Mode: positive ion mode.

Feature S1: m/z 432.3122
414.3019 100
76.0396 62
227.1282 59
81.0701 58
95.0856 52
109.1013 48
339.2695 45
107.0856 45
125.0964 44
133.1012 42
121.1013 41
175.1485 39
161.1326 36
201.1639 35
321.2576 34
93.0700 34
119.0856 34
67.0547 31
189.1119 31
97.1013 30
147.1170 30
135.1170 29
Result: Losses from the precursor: H2O to 414.3019. [M+H-H2O]+ of C26H43NO5; probably Glycoursodeoxycholic acid, CC(CCC(=O)NCC(=O)O)C1CCC2C3C(O)CC4CC(O)CCC4(C)C3CCC12C or a near isomer. Likely class: Steroids and steroid derivatives. (p = 0.73). Retention 3.4 min.
Candidates, with the chance of each: CC(CCC(=O)NCC(=O)O)C1CCC2C3CC=C4CC(O)CCC4(C)C3CCC12C as [M+H]+ 0.05 | Glycoursodeoxycholic acid, CC(CCC(=O)NCC(=O)O)C1CCC2C3C(O)CC4CC(O)CCC4(C)C3CCC12C as [M+H-H2O]+ 0.05 | Glycohyodeoxycholic acid, CC(CCC(=O)NCC(=O)O)C1CCC2C3CC(O)C4CC(O)CCC4(C)C3CCC12C as [M+H-H2O]+ 0.04 | other 0.86

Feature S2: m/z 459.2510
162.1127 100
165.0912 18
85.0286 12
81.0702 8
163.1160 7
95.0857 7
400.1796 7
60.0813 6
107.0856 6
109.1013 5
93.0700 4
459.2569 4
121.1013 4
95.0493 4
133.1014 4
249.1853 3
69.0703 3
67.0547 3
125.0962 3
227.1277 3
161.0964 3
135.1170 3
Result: By mass alone: 95.0857 C7H11+, 85.0286 C4H5O2+, 81.0702 C6H9+. Candidate ion formulas, none certain: C22H39N2O6S+ 0.11. Retention 3.3 min.

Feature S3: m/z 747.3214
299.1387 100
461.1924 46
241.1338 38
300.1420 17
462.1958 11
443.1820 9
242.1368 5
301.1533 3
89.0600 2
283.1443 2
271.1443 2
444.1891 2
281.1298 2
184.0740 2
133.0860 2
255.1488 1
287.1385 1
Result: Tentatively C=CC1=C(C)C(=Cc2[nH]c(Cc3[nH]c(C=C4NC(=O)C(C)=C4C=C)c(C)c3CCC(=O)OCC3OC(O)C(O)C(O)C3O)c(CCC(=O)O)c2C)NC1=O or a related isomer (C39H46N4O11, [M+H]+). (p = 0.52). Retention 3.5 min.
Candidates for C39H46N4O11 [M+H]+, with the chance of each: C=CC1=C(C)C(=Cc2[nH]c(Cc3[nH]c(C=C4NC(=O)C(C)=C4C=C)c(C)c3CCC(=O)OCC3OC(O)C(O)C(O)C3O)c(CCC(=O)O)c2C)NC1=O 0.08 | C=CC1=C(C)C(=Cc2[nH]c(Cc3[nH]c(C=C4NC(=O)C(C)=C4C=C)c(C)c3CCC(=O)O)c(CCC(=O)OC3OC(CO)C(O)C(O)C3O)c2C)NC1=O 0.08 | C=CC1=C(C)C(=Cc2[nH]c(Cc3[nH]c(C=C4NC(=O)C(C)=C4C=C)c(C)c3CCC(=O)O)c(CCC(=O)OC3C(O)OC(CO)C(O)C3O)c2C)NC1=O (in silico) 0.03 | other 0.81

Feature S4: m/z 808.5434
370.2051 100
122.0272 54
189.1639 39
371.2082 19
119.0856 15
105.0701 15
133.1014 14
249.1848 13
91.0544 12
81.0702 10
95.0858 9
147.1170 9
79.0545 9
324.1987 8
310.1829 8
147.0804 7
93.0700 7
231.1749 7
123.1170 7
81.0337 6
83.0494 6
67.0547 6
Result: By mass alone: 133.1014 C10H13+, 119.0856 C9H11+, 105.0701 C8H9+. Retention 3.3 min.

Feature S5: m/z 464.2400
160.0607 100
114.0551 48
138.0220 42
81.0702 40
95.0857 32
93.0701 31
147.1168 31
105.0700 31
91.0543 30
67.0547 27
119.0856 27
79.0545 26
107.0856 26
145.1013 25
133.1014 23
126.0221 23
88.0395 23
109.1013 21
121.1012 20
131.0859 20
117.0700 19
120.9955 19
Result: By mass alone: 114.0551 C5H8NO2+, 95.0857 C7H11+, 81.0702 C6H9+. Candidate ion formulas, none certain: C23H34N3O7+ 0.12. Retention 3.5 min.

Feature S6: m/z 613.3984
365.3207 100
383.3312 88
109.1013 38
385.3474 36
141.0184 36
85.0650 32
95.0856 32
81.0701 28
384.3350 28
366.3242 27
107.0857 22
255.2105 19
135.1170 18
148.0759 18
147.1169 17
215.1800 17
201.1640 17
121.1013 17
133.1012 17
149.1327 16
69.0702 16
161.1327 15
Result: Likely formula C33H56O10 ([M+H]+, ion C33H57O10+). Likely class: Steroids and steroid derivatives. (p = 0.95). Retention 3.3 min.

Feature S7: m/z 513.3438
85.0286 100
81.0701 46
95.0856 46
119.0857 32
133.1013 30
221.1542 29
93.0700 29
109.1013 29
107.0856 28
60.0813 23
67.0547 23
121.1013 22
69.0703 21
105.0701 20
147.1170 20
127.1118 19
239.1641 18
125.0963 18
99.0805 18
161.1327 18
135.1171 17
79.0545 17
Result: By mass alone: 95.0856 C7H11+, 85.0286 C4H5O2+, 81.0701 C6H9+. Possible markers: 85.0286 (the acylcarnitine marker). Candidate ion formulas, none certain: C29H45N4O4+ 0.10. Retention 3.3 min.

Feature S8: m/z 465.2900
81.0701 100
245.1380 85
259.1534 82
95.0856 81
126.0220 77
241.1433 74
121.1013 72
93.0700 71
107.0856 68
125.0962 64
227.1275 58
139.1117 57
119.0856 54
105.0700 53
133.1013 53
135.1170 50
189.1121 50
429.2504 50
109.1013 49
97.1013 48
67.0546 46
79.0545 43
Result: By mass alone: 121.1013 C9H13+, 95.0856 C7H11+, 81.0701 C6H9+. Retention 3.2 min.

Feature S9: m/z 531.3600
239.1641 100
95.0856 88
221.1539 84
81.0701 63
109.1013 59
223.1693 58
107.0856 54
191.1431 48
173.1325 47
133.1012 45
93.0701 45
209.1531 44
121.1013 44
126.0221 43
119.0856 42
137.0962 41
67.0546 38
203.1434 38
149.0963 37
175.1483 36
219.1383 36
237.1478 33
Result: By mass alone: 109.1013 C8H13+, 95.0856 C7H11+, 81.0701 C6H9+. Candidate ion formulas, none certain: C32H52O4P+ 0.23. Retention 3.4 min.

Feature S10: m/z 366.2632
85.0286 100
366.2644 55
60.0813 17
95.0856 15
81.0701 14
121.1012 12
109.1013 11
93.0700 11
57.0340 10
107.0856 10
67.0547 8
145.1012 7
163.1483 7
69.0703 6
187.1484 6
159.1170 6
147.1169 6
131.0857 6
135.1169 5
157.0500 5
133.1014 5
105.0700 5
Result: A weak lead: CAR 14:3, C21H35NO4, [M+H]+. (p = 0.67). Retention 3.3 min.

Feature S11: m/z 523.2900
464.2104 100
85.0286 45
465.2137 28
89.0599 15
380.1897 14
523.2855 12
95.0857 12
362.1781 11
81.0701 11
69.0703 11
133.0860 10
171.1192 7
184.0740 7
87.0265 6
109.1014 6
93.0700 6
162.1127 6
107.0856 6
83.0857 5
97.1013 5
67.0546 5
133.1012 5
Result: By mass alone: 95.0857 C7H11+, 89.0599 C4H9O2+, 85.0286 C4H5O2+. Retention 3.5 min.

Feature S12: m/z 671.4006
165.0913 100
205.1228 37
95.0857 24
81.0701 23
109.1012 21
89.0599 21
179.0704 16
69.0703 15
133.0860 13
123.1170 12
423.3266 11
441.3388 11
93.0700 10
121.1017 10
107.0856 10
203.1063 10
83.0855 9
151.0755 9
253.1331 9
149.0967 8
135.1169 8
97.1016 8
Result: By mass alone: 109.1012 C8H13+, 95.0857 C7H11+, 81.0701 C6H9+. Candidate ion formulas, none certain: C35H59O12+ 0.56. If right, neutral C35H58O12, [M+H]+. Retention 3.5 min.

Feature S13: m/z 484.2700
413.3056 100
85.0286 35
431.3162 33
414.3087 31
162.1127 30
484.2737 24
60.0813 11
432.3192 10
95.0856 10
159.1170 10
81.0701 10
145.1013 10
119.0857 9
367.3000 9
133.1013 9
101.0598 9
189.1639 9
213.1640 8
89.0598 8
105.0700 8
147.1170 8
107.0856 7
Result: By mass alone: 95.0856 C7H11+, 85.0286 C4H5O2+, 60.0813 C3H10N+. Possible markers: 85.0286 (the acylcarnitine marker). Retention 3.5 min.

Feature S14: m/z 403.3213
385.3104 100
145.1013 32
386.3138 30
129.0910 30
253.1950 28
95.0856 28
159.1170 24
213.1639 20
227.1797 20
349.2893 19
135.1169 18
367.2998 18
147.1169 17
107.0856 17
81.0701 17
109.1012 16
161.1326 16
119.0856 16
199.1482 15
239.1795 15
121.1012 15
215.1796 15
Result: Losses from the precursor: H2O to 385.3104, 2 H2O to 367.2998, 3 H2O to 349.2893. Tentatively CC(CCC(O)CCO)C1CCC2C3C(O)CC4CC(O)CCC4(C)C3CC(O)C12C or a related isomer (C26H46O5, [M+H-2H2O]+). (p = 0.64). Retention 3.2 min.

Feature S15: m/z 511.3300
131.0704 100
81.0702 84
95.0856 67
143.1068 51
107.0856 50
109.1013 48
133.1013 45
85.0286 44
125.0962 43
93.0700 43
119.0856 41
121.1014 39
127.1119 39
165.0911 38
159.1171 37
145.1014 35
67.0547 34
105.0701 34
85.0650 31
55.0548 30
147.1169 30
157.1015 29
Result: By mass alone: 107.0856 C8H11+, 95.0856 C7H11+, 81.0702 C6H9+. Retention 3.1 min.

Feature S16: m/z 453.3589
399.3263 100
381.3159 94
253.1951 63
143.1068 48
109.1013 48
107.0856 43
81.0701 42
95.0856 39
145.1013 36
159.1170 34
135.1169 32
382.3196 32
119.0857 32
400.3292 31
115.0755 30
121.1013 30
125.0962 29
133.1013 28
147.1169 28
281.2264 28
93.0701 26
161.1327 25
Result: Losses from the precursor: 3 H2O to 399.3263. Tentatively 5beta-cholestane-3alpha,7alpha,12alpha,24,26-pentol, CC(CO)C(O)CCC(C)C1CCC2C3C(O)CC4CC(O)CCC4(C)C3CC(O)C12C or a related isomer (C27H48O5, [M+H]+). (p = 0.70). Retention 3.3 min.

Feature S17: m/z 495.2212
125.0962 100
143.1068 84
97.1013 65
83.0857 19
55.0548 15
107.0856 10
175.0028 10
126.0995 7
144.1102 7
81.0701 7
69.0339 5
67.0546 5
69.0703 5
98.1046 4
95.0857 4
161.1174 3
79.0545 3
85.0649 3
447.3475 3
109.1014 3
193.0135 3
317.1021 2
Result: By mass alone: 97.1013 C7H13+, 83.0857 C6H11+, 55.0548 C4H7+. Candidate ion formulas, none certain: C25H35O10+ 0.26. Retention 3.4 min.

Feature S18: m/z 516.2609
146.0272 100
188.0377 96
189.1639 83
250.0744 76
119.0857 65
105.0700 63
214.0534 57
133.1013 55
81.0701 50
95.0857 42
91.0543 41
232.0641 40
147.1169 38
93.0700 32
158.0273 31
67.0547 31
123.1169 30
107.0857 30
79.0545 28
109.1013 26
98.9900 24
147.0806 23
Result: Best ion formula, uncertain: C25H42NO8S+. (p = 0.63). Retention 3.3 min.

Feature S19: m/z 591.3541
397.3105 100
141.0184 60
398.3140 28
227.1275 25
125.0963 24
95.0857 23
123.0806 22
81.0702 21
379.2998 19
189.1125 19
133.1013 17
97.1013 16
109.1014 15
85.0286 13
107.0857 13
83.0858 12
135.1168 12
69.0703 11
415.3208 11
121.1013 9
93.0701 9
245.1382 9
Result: Losses from the precursor: C6H8O6 to 415.3208. Best ion formula, uncertain: C33H51O9+. (p = 0.76). Retention 3.5 min.

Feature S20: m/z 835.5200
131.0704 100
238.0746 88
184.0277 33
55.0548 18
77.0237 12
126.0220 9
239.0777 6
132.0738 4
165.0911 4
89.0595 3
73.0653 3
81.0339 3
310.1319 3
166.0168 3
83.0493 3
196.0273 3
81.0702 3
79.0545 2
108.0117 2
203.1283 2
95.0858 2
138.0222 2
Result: By mass alone: 77.0237 C2H5O3+, 55.0548 C4H7+. Retention 3.4 min.

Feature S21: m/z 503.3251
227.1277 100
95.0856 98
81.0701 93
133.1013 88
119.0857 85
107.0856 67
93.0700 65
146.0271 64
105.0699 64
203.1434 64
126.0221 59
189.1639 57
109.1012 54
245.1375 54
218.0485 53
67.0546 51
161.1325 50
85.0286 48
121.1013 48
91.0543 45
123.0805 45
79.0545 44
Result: By mass alone: 133.1013 C10H13+, 95.0856 C7H11+, 81.0701 C6H9+. Retention 3.2 min.

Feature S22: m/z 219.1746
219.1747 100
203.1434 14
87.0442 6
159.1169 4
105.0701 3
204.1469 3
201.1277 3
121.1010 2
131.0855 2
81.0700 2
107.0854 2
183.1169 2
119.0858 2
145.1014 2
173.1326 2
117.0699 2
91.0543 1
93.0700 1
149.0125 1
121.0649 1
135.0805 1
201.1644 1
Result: Losses from the precursor: C2H6O to 173.1326. Likely formula C15H22O ([M+H]+, ion C15H23O+). (p = 0.70). Retention 3.4 min.

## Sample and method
Source: Homo sapiens
Instrument: Q Exactive
Method: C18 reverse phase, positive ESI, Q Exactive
Material: feces
Extract: ethanol-water (9:1)
Time: day 7
